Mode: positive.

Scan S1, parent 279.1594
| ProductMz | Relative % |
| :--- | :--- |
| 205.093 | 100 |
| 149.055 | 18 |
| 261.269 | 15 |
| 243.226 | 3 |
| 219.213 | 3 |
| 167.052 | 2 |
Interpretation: Ion formula C16H23O4+; adduct and structure open. A better scan would help confirm this. Some main peaks are unassigned, so the spectrum may be mixed. tR 482 s.

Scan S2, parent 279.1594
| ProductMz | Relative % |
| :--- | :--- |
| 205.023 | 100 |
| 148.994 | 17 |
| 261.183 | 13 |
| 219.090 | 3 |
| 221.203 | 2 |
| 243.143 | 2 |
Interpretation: Ion formula C16H23O4+; adduct and structure open. A better scan would help confirm this. Some main peaks are unassigned, so the spectrum may be mixed. tR 437 s.

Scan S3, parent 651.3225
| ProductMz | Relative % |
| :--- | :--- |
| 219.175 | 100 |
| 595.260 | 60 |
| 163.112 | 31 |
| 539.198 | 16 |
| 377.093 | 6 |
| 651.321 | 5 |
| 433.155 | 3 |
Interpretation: Neutral losses: C4H8 to 595.260. By mass alone: 163.112 C11H15O+. Candidate ion formulas, none certain: C30H51O15+, score 0.43. tR 429 s.

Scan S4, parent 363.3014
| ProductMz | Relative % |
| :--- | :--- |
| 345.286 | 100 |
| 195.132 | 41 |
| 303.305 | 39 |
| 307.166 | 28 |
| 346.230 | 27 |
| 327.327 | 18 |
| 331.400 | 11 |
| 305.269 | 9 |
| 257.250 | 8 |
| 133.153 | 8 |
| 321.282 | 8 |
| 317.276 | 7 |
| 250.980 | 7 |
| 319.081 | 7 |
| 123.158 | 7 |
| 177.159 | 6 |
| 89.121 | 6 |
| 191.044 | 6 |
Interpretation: Tentative composition C22H39N2O2+. A better scan would help confirm this. tR 407 s.

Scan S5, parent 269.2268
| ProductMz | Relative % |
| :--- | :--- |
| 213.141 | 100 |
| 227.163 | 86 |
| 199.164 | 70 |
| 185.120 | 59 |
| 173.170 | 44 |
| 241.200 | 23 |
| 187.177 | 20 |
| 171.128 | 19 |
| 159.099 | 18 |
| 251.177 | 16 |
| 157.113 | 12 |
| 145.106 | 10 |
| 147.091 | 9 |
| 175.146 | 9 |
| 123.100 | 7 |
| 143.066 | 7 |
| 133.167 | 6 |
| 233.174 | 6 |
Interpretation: Tentative composition C20H29+. A better scan would help confirm this. Some main peaks are unassigned, so the spectrum may be mixed. tR 407 s.

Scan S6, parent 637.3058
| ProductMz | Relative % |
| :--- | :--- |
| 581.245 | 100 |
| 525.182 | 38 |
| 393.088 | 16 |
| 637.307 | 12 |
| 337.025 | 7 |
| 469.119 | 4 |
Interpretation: Neutral losses: C4H8 to 581.245. Tentative composition C33H51O8P2+. Another ion of the same compound would help confirm this. tR 474 s.

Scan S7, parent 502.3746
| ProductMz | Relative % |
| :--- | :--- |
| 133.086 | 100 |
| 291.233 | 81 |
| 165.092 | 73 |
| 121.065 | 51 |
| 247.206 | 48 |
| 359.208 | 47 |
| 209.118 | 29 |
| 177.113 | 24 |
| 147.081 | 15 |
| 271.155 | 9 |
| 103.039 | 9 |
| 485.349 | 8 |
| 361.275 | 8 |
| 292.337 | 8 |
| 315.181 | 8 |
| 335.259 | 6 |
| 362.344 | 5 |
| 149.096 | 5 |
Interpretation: Tentatively CCCCCCCCCc1ccc(OCCOCCOCCOCCOCCOCCO)cc1 or a related isomer (C27H48O7, [M+NH4]+). Likely class: Benzene and substituted derivatives. tR 401 s.
Chance of each structure for C27H48O7 [M+NH4]+: 37% CCCCCCCCCc1ccc(OCCOCCOCCOCCOCCOCCO)cc1 | 29% CCCCCCC(C)(C)c1ccc(OCCOCCOCCOCCOCCOCCO)cc1 | 4% CCC(C)CCC(CC)c1ccc(OCCOCCOCCOCCOCCOCCO)cc1 | 30% none of these

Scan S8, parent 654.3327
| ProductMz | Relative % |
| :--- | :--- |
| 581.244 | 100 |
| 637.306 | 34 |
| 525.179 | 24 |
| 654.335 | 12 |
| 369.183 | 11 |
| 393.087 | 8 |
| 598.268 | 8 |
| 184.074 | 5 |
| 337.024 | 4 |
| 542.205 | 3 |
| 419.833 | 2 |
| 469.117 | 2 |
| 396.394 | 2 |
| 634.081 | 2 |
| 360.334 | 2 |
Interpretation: Neutral losses: NH3 to 637.306. Assigned ions: 637.306 C33H51O8P2+, 598.268 C29H46NO8P2+, 581.244 C29H43O8P2+, 525.179 C25H35O8P2+, 393.087 C15H23O8P2+, 369.183 C19H30O5P+. Tentative composition C33H54NO8P2+. tR 465 s.
Chance of each structure for C33H50O8P2 [M+NH4]+: 33% CC(C)(C)c1ccc(OP2(=O)OCC3(CO2)COP(=O)(Oc2ccc(C(C)(C)C)cc2C(C)(C)C)OC3)c(C(C)(C)C)c1 | 67% none of these

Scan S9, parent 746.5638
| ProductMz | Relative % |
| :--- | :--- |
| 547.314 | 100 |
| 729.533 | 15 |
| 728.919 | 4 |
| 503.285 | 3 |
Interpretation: Ion formula C37H80NO13+; adduct and structure open. A better scan would help confirm this. Some main peaks are unassigned, so the spectrum may be mixed. tR 428 s.

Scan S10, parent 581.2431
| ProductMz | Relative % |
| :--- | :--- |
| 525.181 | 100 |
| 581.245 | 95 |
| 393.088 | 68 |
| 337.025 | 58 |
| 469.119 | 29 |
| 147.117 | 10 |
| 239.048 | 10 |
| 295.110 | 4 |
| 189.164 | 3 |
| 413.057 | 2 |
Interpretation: Neutral losses: C4H8 to 525.181. By mass alone: 147.117 C11H15+. Candidate ion formulas, none certain: C23H42NaO15+, score 0.16. tR 477 s.

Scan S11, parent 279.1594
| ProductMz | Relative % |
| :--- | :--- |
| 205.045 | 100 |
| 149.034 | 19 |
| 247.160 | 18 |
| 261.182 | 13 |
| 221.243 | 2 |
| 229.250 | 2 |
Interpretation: Ion formula C16H23O4+; adduct and structure open. A better scan would help confirm this. Some main peaks are unassigned, so the spectrum may be mixed. tR 409 s.

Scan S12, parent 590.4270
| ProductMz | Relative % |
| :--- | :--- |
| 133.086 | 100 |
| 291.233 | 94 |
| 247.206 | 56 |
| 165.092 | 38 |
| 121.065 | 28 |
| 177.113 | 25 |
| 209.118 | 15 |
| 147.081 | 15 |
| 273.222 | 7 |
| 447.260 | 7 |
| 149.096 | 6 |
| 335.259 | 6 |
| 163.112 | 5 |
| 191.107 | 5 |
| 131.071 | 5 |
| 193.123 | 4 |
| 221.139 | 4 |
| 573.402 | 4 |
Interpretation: Tentatively CCCCCCCCCc1ccc(OCCOCCOCCOCCOCCOCCOCCOCCO)cc1 or a related isomer (C31H56O9, [M+NH4]+). tR 389 s.
Chance of each structure for C31H56O9 [M+NH4]+: 32% CCCCCCCCCc1ccc(OCCOCCOCCOCCOCCOCCOCCOCCO)cc1 | 6% CCCCCCC(C)(C)c1ccc(OCCOCCOCCOCCOCCOCCOCCOCCO)cc1 | 4% CCC(C)CCC(CC)c1ccc(OCCOCCOCCOCCOCCOCCOCCOCCO)cc1 | 4% CCCCC(CCCC)c1ccc(OCCOCCOCCOCCOCCOCCOCCOCCO)cc1 | 3% CCCCCC(C)(CC)c1ccc(OCCOCCOCCOCCOCCOCCOCCOCCO)cc1 | 51% none of these

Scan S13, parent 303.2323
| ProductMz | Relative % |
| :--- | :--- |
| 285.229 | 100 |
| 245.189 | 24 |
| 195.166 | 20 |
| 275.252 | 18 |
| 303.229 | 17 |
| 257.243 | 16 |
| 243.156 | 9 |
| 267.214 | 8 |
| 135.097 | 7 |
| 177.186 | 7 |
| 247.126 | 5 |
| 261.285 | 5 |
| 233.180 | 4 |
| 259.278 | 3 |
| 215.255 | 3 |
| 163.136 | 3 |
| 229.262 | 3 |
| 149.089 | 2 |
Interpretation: Ion C20H31O2+, likely [M+H]+ of C20H30O2; structure open. Some main peaks are unassigned, so the spectrum may be mixed. tR 423 s.

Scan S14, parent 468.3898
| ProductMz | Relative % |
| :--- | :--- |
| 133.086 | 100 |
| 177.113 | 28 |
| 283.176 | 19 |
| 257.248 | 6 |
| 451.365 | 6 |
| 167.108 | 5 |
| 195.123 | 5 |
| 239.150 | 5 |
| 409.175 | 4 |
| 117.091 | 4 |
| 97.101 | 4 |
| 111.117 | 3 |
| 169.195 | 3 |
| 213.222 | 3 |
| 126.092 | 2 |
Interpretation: Peaks explained: 283.176 C12H27O7+, 257.248 C16H33O2+. Tentatively Hexaethylene glycol monododecyl ether, CCCCCCCCCCCCOCCOCCOCCOCCOCCOCCO or a related isomer (C24H50O7, [M+NH4]+). Likely class: Organooxygen compounds. tR 442 s.
Chance of each structure for C24H50O7 [M+NH4]+: 56% Hexaethylene glycol monododecyl ether, CCCCCCCCCCCCOCCOCCOCCOCCOCCOCCO | 44% none of these

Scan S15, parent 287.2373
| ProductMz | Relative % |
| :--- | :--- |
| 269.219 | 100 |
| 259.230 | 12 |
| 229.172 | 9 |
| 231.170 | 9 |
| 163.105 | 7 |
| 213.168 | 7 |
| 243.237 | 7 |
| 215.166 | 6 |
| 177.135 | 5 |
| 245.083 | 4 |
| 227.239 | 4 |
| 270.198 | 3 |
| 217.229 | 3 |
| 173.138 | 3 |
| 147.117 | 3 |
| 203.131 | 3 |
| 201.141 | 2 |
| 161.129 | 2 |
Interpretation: Tentative composition C20H31O+. A better scan would help confirm this. Some main peaks are unassigned, so the spectrum may be mixed. tR 462 s.

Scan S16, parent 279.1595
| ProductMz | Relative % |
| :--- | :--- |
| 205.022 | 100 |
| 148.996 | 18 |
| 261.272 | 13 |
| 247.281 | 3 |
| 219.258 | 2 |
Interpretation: Ion formula C16H23O4+; adduct and structure open. A better scan would help confirm this. Some main peaks are unassigned, so the spectrum may be mixed. tR 457 s.

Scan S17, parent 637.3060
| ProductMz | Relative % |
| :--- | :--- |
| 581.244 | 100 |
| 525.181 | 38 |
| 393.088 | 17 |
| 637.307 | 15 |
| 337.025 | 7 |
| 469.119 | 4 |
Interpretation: Neutral losses: C4H8 to 581.244. Candidate ion formulas, none certain: C29H49O15+, score 0.46; C27H50NaO15+, score 0.39. tR 498 s.

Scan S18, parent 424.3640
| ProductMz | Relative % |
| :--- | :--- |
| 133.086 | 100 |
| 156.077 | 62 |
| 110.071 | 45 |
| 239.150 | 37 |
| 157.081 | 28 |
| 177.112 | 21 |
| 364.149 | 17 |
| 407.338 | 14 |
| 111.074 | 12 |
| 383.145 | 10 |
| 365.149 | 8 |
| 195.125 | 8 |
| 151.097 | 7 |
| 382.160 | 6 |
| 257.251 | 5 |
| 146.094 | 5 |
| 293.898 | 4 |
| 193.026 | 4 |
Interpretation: Neutral losses: NH3 to 407.338. Assigned ions: 407.338 C22H47O6+, 239.150 C10H23O6+, 151.097 C6H15O4+. Tentatively Laureth-5, CCCCCCCCCCCCOCCOCCOCCOCCOCCO or a related isomer (C22H46O6, [M+NH4]+). Likely class: Organooxygen compounds. tR 450 s.
Chance of each structure for C22H46O6 [M+NH4]+: 52% Laureth-5, CCCCCCCCCCCCOCCOCCOCCOCCOCCO | 48% none of these

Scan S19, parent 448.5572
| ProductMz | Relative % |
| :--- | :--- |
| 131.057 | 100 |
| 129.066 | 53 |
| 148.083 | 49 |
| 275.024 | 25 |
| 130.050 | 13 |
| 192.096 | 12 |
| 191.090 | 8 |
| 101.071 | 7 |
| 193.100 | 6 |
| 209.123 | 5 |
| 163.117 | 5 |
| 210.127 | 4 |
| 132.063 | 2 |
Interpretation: By mass alone: 130.050 C5H8NO3+, 101.071 C4H9N2O+. tR 409 s.

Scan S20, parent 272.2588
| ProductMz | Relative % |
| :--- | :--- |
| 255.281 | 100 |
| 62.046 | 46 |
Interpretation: Ion formula C16H34NO2+; adduct and structure open. Some main peaks are unassigned, so the spectrum may be mixed. tR 434 s.

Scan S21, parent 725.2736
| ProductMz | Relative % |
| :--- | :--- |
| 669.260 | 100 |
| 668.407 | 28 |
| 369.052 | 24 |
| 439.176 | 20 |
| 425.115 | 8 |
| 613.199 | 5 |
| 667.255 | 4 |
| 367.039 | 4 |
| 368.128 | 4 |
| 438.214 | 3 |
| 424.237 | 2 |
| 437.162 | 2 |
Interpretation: Candidate ion formulas, none certain: C28H45N4O18+, score 0.09. tR 435 s.

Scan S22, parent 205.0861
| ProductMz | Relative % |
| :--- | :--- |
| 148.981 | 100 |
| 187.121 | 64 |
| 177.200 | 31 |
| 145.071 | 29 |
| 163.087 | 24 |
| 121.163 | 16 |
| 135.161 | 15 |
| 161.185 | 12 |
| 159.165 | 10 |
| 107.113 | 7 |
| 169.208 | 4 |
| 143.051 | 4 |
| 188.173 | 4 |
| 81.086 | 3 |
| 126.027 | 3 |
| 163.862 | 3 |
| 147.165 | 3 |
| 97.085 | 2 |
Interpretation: Tentative composition C12H13O3+. A better scan would help confirm this. Some main peaks are unassigned, so the spectrum may be mixed. tR 446 s.

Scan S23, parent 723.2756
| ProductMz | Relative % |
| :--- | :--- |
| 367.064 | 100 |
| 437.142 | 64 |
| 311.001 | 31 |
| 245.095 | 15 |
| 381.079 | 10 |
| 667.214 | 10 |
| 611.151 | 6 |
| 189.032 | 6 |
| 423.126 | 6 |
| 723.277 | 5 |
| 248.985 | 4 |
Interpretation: Neutral losses: C4H8 to 667.214. Candidate ion formulas, none certain: C40H44NaO11+, score 0.17. tR 433 s.

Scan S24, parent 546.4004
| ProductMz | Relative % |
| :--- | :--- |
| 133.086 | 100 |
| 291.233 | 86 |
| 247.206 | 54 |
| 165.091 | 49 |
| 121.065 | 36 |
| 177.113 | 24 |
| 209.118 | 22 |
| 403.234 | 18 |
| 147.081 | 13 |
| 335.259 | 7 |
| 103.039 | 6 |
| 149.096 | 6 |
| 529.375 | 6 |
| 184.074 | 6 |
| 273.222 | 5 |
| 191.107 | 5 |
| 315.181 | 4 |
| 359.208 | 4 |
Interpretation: Tentatively CCCCCCCCCc1ccc(OCCOCCOCCOCCOCCOCCOCCO)cc1 or a related isomer (C29H52O8, [M+NH4]+). tR 393 s.
Chance of each structure for C29H52O8 [M+NH4]+: 21% CCCCCCCCCc1ccc(OCCOCCOCCOCCOCCOCCOCCO)cc1 | 17% CCCCCCC(C)(C)c1ccc(OCCOCCOCCOCCOCCOCCOCCO)cc1 | 62% none of these

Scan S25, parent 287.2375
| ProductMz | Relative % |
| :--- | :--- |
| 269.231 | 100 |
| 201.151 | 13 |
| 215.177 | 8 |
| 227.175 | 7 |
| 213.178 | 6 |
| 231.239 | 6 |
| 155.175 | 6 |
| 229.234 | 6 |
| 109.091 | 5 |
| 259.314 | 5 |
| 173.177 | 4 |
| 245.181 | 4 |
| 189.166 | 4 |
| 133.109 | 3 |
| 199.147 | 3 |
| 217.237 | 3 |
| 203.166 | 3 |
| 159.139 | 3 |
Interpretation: Tentative composition C20H31O+. tR 411 s.

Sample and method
Organism: Homo sapiens
Acquired on: LTQ Velos ETD
Method: lipidomics LC-MS/MS positive mode
Material: cerebrospinal fluid
Clinical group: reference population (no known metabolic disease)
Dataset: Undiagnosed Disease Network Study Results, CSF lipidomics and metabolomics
